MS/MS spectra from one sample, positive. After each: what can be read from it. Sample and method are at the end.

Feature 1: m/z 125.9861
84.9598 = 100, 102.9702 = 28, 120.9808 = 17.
Likely calcium adduct ion: CaC3H4NO2+. Retention time: 2.9 min.

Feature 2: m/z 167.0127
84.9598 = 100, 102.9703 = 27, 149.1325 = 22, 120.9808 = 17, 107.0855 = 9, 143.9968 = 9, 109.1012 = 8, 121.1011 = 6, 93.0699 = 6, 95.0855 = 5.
Likely calcium adduct ion: CaC5H7N2O2+. Retention time: 2.9 min.

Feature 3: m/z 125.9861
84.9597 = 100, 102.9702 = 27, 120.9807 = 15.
Likely calcium adduct ion: CaC3H4NO2+. Retention time: 3.0 min.

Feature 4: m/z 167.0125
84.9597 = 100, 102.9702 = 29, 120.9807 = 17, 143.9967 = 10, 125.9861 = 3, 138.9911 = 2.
Reads as inorganic or metal-containing ion. Retention time: 3.0 min.

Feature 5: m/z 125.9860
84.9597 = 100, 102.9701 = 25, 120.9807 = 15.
Likely calcium adduct ion: CaC3H4NO2+. Retention time: 3.1 min.

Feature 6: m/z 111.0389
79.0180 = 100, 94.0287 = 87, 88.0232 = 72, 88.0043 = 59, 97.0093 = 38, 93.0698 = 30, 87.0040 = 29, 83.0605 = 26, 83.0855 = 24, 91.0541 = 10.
No annotation. Retention time: 3.2 min.

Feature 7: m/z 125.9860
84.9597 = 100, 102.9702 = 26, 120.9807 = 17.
Likely calcium adduct ion: CaC3H4NO2+. Retention time: 3.2 min.

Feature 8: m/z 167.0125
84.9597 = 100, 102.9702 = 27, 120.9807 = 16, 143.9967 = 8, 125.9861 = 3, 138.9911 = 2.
Reads as inorganic or metal-containing ion. Retention time: 3.2 min.

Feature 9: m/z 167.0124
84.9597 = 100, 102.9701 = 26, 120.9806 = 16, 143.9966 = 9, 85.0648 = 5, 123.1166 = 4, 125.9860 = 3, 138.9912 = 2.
Reads as inorganic or metal-containing ion. Retention time: 3.3 min.

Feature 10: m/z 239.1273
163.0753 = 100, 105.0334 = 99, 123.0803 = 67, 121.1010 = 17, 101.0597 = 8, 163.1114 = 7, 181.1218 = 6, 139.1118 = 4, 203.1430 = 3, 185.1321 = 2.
Ion C13H19O4+, likely [M+H]+ of C13H18O4; structure open. A better scan would help confirm this. Retention time: 3.3 min.
Peak formulas, by exact mass: 181.1218: C11H17O2+; 163.1114: C11H15O+; 163.0753: C10H11O2+; 123.0803: C8H11O+; 121.1010: C9H13+; 105.0334: C7H5O+; 101.0597: C5H9O2+

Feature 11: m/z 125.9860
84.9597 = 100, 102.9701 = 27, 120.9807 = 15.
Likely calcium adduct ion: CaC3H4NO2+. Retention time: 3.4 min.

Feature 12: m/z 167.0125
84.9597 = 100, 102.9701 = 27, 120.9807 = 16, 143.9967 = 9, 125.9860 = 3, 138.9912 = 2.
Reads as inorganic or metal-containing ion. Retention time: 3.4 min.

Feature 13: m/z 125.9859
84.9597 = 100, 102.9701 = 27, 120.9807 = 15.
Likely calcium adduct ion: CaC3H4NO2+. Retention time: 3.5 min.

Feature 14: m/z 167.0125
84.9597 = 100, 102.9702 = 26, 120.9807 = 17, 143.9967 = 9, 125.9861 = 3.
Reads as inorganic or metal-containing ion. Retention time: 3.5 min.

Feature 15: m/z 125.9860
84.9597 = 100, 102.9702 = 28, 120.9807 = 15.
Likely calcium adduct ion: CaC3H4NO2+. Retention time: 3.6 min.

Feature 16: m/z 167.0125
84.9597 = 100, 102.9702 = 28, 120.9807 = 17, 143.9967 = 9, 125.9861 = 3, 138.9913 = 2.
Reads as inorganic or metal-containing ion. Retention time: 3.6 min.

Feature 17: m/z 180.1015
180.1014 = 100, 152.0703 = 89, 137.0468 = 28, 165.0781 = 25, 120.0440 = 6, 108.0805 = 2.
Tentatively ethyl 4-(methylamino)benzoate, CCOC(=O)c1ccc(NC)cc1 (C10H13NO2, [M+H]+). Class: Benzene and substituted derivatives. Retention time: 3.6 min.
Peak formulas, by exact mass: 180.1014: precursor; 165.0781: C9H11NO2+•; 152.0703: C8H10NO2+; 137.0468: C7H7NO2+•; 120.0440: C7H6NO+
Chance of each structure for C10H13NO2 [M+H]+: ethyl 4-(methylamino)benzoate, CCOC(=O)c1ccc(NC)cc1, p=54%; none of these, p=46%

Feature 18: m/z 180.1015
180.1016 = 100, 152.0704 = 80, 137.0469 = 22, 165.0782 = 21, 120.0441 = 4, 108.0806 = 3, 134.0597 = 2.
Tentatively ethyl 4-(methylamino)benzoate, CCOC(=O)c1ccc(NC)cc1 (C10H13NO2, [M+H]+). Class: Benzene and substituted derivatives. Retention time: 3.7 min.
Peak formulas, by exact mass: 180.1016: precursor; 165.0782: C9H11NO2+•; 152.0704: C8H10NO2+; 137.0469: C7H7NO2+•; 120.0441: C7H6NO+
Chance of each structure for C10H13NO2 [M+H]+: ethyl 4-(methylamino)benzoate, CCOC(=O)c1ccc(NC)cc1, p=54%; none of these, p=46%

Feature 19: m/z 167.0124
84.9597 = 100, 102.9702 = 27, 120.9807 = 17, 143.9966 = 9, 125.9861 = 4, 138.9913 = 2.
Reads as inorganic or metal-containing ion. Retention time: 3.7 min.

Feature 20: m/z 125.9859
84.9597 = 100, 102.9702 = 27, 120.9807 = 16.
Likely calcium adduct ion: CaC3H4NO2+. Retention time: 3.8 min.

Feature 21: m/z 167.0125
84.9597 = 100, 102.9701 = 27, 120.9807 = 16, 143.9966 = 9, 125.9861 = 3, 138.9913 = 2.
Reads as inorganic or metal-containing ion. Retention time: 3.8 min.

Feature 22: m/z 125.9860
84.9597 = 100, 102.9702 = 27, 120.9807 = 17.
Likely calcium adduct ion: CaC3H4NO2+. Retention time: 3.9 min.

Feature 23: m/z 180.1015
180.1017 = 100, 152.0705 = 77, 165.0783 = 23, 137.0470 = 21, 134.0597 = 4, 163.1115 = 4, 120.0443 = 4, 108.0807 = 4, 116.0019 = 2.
Tentatively ethyl 4-(methylamino)benzoate, CCOC(=O)c1ccc(NC)cc1 (C10H13NO2, [M+H]+). Class: Benzene and substituted derivatives. Retention time: 3.9 min.
Peak formulas, by exact mass: 180.1017: precursor; 165.0783: C9H11NO2+•; 152.0705: C8H10NO2+; 137.0470: C7H7NO2+•; 134.0597: C8H8NO+; 120.0443: C7H6NO+; 108.0807: C7H10N+
Chance of each structure for C10H13NO2 [M+H]+: ethyl 4-(methylamino)benzoate, CCOC(=O)c1ccc(NC)cc1, p=54%; none of these, p=46%

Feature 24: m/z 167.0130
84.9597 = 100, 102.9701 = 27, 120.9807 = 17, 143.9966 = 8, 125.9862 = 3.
Reads as inorganic or metal-containing ion. Retention time: 3.9 min.

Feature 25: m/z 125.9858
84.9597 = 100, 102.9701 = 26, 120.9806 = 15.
Likely calcium adduct ion: CaC3H4NO2+. Retention time: 4.0 min.

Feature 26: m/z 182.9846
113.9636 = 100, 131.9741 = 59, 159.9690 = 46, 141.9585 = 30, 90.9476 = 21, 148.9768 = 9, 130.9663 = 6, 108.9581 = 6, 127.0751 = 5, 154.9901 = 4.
Reads as inorganic or metal-containing ion. Retention time: 4.0 min.

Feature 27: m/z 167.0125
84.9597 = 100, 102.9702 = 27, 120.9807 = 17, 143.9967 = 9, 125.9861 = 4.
Reads as inorganic or metal-containing ion. Retention time: 4.0 min.

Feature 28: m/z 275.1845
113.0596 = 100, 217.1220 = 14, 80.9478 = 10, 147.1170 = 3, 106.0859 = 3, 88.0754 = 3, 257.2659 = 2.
Ion formula probably C14H27O5+. Retention time: 4.0 min.
Peak formulas, by exact mass: 113.0596: C6H9O2+
Chance of each structure for C14H26O5 [M+H]+: 2-(2-butoxy-2-ethoxyethoxy)ethyl 2-methylprop-2-enoate, C=C(C)C(=O)OCCOCC(OCC)OCCCC, p=12%; 2-[1-(2-butoxyethoxy)ethoxy]ethyl 2-methylprop-2-enoate, C=C(C)C(=O)OCCOC(C)OCCOCCCC, p=4%; none of these, p=84%

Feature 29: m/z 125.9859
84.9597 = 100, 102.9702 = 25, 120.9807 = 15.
Likely calcium adduct ion: CaC3H4NO2+. Retention time: 4.1 min.

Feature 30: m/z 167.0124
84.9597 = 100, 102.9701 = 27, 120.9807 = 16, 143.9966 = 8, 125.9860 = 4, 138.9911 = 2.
Reads as inorganic or metal-containing ion. Retention time: 4.1 min.

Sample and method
Organism or sample type: Homo sapiens
Mass spectrometer: Q Exactive
Method: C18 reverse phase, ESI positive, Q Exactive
Extract: methanol-water (1:1)
Material: tooth powder
Clinical group: no disease reported
Study: phase2 1000 teeth
